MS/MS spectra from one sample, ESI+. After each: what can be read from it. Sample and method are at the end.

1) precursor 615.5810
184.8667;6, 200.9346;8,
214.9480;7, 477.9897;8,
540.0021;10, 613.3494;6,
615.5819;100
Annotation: Reads as inorganic or metal-containing ion. This scan alone may not settle the call. Observed at 6.5 min.

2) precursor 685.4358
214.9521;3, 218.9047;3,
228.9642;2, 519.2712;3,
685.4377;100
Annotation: Best ion formula, uncertain: C42H63NaO4P+. This scan alone may not settle the call. Observed at 6.5 min.

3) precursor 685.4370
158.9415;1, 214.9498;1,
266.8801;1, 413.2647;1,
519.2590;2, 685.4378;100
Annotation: Best ion formula, uncertain: C42H63NaO4P+. This scan alone may not settle the call. Observed at 6.7 min.

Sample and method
Study organism: Skin microbe isolates
Instrument: impact HD
Setting: human skin isolate
Extract: SPE HLB, 100% MeOH elution
Material: culture extract of skin isolate
Medium: TSB
Study: Human Skin Microbiome Isolates
